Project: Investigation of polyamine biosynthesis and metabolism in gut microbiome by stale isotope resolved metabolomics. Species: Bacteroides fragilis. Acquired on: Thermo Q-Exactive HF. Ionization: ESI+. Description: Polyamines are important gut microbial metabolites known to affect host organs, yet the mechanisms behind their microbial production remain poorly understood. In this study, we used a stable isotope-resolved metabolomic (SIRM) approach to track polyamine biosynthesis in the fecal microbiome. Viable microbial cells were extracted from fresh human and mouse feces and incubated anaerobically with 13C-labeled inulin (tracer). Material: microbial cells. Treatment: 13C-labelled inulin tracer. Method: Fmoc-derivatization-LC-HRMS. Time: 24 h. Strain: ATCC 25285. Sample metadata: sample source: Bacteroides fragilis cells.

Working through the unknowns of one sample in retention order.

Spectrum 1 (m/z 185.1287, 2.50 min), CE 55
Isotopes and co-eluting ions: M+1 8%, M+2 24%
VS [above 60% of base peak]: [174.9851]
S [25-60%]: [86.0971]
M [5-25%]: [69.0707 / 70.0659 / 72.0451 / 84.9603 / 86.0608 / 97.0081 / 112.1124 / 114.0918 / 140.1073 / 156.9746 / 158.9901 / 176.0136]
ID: Ion formula C9H17N2O2+; adduct and structure open.

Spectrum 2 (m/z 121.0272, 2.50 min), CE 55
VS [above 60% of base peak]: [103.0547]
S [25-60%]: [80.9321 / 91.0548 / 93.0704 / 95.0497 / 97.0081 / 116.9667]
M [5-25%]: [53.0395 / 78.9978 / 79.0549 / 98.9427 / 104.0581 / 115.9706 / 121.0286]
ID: No formula scored well. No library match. The spectrum may be mixed.

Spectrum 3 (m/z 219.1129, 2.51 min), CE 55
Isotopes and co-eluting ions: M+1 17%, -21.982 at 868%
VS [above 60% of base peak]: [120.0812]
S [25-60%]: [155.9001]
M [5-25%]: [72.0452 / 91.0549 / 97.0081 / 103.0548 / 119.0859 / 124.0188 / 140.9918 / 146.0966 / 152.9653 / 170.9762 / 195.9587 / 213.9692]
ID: C12H15N2O2+; most likely C12H14N2O2 as [M+H]+. No structure assigned.
Annotated peaks: m/z 146.0966 C10H12N+ loss of C2H3NO2 | m/z 120.0812 C8H10N+ loss of C4H5NO2 | m/z 119.0859 C9H11+ | m/z 103.0548 C8H7+ | m/z 91.0549 C7H7+ | m/z 72.0452 C3H6NO+
Chance of each structure for C12H14N2O2 [M+H]+: Cyclo(L-Phe-Ala), CC1NC(=O)C(Cc2ccccc2)NC1=O: 34% | none of these: 66%

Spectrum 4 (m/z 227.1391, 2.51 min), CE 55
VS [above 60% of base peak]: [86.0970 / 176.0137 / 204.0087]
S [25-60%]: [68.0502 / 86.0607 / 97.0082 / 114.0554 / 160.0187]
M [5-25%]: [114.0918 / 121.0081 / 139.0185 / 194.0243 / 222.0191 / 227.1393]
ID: C11H19N2O3+; most likely C11H18N2O3 as [M+H]+. No structure assigned. Some main peaks are unassigned, so the spectrum may be mixed. The spectrum may be mixed.

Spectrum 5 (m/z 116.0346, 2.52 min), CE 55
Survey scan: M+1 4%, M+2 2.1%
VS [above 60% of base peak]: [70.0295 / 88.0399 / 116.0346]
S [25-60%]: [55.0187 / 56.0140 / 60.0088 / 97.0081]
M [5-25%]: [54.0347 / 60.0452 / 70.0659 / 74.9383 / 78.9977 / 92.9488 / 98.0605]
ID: C4H6NO3+; most likely C4H5NO3 as [M+H]+. No structure assigned.
Annotated peaks: m/z 116.0346 C4H6NO3+ precursor | m/z 88.0399 C3H6NO2+ loss of CO | m/z 70.0295 C3H4NO+ loss of CH2O2 | m/z 60.0452 C2H6NO+ loss of C2O2 | m/z 60.0088 CH2NO2+ loss of C3H4O | m/z 56.0140 C2H2NO+ loss of C2H4O2 | m/z 55.0187 C3H3O+ loss of CH3NO2 | m/z 54.0347 C3H4N+ loss of CH2O3
Chance of each structure for C4H5NO3 [M+H]+: N-Hydroxysuccinimide, O=C1CCC(=O)N1O: 27% | none of these: 73%

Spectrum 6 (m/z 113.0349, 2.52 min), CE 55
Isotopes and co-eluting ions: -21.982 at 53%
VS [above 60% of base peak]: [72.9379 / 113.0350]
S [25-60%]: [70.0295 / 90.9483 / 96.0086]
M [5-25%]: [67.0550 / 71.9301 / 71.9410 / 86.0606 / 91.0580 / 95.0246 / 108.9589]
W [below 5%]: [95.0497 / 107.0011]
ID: [M+H]+ of C4H4N2O2, probably Uracil, O=c1cc[nH]c(=O)[nH]1. Some main peaks are unassigned, so the spectrum may be mixed.

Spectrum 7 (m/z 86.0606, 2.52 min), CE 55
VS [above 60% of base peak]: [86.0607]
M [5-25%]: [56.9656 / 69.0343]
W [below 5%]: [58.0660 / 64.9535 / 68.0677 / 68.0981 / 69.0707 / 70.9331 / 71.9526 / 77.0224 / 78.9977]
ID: C4H8NO+; most likely C4H7NO as [M+H]+. No structure assigned.

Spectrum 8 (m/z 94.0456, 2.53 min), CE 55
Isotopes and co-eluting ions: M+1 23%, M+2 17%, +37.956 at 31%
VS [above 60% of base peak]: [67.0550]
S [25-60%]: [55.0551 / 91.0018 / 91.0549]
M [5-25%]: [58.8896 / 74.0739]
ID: No formula scored well. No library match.
